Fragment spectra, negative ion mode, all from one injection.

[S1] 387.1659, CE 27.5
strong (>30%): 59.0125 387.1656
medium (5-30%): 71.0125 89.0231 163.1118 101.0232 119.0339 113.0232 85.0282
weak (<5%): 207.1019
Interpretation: Tentative composition C18H27O9-. The call may need more than this one scan.

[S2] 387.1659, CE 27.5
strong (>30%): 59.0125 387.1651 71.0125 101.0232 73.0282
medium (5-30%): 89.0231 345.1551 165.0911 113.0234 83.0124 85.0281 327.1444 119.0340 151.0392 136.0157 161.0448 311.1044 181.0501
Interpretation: Tentative composition C18H27O9-. The call may need more than this one scan.

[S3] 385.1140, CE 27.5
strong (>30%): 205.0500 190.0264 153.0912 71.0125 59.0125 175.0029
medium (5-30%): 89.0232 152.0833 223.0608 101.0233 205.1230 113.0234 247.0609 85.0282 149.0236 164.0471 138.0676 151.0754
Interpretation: Precursor loses C6H10O5 to 223.0608, C6H12O6 to 205.0500. Fragments with one fitting formula: 152.0833 C7H10N3O-, 138.0676 C6H8N3O-. No formula scored well. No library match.

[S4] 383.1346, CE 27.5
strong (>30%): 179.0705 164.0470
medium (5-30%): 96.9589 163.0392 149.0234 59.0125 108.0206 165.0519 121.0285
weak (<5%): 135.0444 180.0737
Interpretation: Tentative composition C18H23O9-. The call may need more than this one scan.

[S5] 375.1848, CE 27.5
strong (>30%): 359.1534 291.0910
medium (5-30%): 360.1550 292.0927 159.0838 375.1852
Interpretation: Ranked ion formulas (unconfirmed): C18H31O6S-, score 0.13. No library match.

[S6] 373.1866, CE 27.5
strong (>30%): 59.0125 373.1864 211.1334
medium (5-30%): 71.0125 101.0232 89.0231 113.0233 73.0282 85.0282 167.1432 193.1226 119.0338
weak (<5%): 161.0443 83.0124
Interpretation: Tentative composition C18H29O8-. The call may need more than this one scan.

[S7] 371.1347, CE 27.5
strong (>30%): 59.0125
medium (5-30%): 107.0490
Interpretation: Tentative composition C17H23O9-.

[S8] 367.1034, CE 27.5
strong (>30%): 191.0554 [C7H11O6-]
medium (5-30%): 93.0334 134.0363 173.0448 87.0075 193.0500 [C10H9O4-]
weak (<5%): 85.0282 67.0176 111.0440 367.1035 [precursor]
Interpretation: Tentative composition C17H19O9-. The call may need more than this one scan. Confidence 0.61.
Structure candidates for C17H20O9 [M-H]-, most likely first: 20% 3-O-Feruloylquinic acid, COc1cc(C=CC(=O)OC2CC(O)(C(=O)O)CC(O)C2O)ccc1O | 13% 4-Feruloylquinic acid, COc1cc(C=CC(=O)OC2C(O)CC(O)(C(=O)O)CC2O)ccc1O | 7% COc1ccc(C=CC(=O)OC2C(O)CC(O)(C(=O)O)CC2O)cc1O | 5% COc1ccc(C=CC(=O)OC2CC(O)(C(=O)O)CC(O)C2O)cc1O | 4% Methyl chlorogenate, COC(=O)C1(O)CC(O)C(O)C(OC(=O)C=Cc2ccc(O)c(O)c2)C1 | 51% other

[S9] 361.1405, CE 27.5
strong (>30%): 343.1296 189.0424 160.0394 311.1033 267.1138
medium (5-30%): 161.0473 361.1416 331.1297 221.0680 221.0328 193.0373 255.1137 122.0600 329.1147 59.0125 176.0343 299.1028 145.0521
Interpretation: Precursor loses H2O to 343.1296, CH2O to 331.1297, CH4O to 329.1147. Fragments with one fitting formula: 145.0521 C7H5N4-. No formula scored well. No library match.

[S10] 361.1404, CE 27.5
strong (>30%): 329.1141 [C17H17N2O5-] 361.1416 [precursor] 155.1069 285.1244 [C16H17N2O3-] 199.0969 [C10H15O4-] 267.1139 [C16H15N2O2-] 59.0125 133.0133 343.1295 [C18H19N2O5-]
medium (5-30%): 255.1139 [C15H15N2O2-] 71.0126 189.0423 146.0602 145.0525 [C9H7NO-•] 122.0598 160.0393 137.0962 177.0424
Interpretation: Tentative composition C18H21N2O6-. Confidence 0.57.

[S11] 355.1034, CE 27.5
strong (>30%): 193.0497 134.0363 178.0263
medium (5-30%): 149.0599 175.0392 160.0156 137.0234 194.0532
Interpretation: Tentative composition C16H19O9-. The call may need more than this one scan.

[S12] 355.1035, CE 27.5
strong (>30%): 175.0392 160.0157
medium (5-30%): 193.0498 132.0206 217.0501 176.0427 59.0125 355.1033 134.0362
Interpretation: Tentative composition C16H19O9-. The call may need more than this one scan.

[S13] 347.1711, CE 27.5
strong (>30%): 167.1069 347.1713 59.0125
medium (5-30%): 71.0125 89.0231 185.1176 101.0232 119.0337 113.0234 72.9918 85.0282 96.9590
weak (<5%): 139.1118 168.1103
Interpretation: Tentative composition C16H27O8-. The call may need more than this one scan.

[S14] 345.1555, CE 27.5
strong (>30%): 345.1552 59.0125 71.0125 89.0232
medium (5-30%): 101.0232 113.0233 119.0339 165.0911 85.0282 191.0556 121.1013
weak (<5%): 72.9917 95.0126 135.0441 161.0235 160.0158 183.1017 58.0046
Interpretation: Tentative composition C16H25O8-. The call may need more than this one scan.

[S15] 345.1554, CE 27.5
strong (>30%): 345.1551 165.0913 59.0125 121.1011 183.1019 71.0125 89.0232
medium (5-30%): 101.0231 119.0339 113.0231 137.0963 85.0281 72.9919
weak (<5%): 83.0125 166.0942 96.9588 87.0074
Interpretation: Tentative composition C16H25O8-. The call may need more than this one scan.

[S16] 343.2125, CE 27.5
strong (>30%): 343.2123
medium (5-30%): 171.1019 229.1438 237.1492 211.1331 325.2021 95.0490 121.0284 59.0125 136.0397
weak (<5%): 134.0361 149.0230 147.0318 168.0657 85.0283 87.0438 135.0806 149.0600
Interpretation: Possibly a dimer of the ion at 171.1019. Precursor loses H2O to 325.2021. No formula scored well. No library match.

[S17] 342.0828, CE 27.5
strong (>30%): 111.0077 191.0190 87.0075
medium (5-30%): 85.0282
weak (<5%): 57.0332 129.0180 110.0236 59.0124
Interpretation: Ion C14H16NO9-, likely [M-H]- of C14H17NO9; structure open.

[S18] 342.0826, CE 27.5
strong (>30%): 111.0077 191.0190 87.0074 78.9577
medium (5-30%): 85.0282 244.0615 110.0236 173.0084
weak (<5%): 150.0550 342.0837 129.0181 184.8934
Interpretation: Ion C14H16NO9-, likely [M-H]- of C14H17NO9; structure open.

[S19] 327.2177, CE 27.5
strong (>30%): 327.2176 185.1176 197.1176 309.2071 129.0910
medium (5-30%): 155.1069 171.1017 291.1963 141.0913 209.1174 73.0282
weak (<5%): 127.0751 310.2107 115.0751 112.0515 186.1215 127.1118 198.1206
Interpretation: Precursor loses H2O to 309.2071, 2 H2O to 291.1963. Fragments with one fitting formula: 112.0515 C4H6N3O-. No formula scored well. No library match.

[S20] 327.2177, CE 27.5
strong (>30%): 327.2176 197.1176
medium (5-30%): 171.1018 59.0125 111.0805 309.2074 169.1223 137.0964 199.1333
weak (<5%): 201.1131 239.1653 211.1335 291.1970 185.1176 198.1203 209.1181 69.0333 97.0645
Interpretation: Precursor loses H2O to 309.2074, 2 H2O to 291.1970. No formula scored well. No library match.

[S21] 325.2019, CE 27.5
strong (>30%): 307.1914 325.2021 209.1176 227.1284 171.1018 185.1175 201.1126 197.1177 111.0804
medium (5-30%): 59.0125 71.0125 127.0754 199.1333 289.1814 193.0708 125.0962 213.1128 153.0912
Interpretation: Precursor loses H2O to 307.1914, 2 H2O to 289.1814. No formula scored well. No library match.

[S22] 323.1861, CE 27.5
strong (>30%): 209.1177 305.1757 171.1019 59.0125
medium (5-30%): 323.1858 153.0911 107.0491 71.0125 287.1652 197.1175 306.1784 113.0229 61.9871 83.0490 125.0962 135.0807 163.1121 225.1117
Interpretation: Precursor loses H2O to 305.1757, 2 H2O to 287.1652. No formula scored well. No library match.

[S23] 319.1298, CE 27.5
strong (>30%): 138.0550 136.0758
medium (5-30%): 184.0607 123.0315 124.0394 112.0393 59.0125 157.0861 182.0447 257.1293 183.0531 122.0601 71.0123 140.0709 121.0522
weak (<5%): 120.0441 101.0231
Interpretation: Tentative composition C16H19N2O5-. The call may need more than this one scan.

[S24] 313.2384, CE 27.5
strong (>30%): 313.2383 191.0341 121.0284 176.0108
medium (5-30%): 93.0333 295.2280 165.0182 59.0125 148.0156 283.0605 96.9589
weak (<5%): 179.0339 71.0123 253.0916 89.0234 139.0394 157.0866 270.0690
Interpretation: Ion formula C18H33O4-; adduct and structure open.

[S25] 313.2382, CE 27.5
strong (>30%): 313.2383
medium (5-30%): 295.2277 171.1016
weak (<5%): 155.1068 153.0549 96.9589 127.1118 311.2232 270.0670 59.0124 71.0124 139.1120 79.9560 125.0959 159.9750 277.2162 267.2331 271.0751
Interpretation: Tentative composition C18H33O4-. The call may need more than this one scan.

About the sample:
Source given for the study: Portulaca oleracea
Mass spectrometer: Q Exactive
Project: Reference metabolome of Portulaca oleracea, several tissues, redundant spectra removed
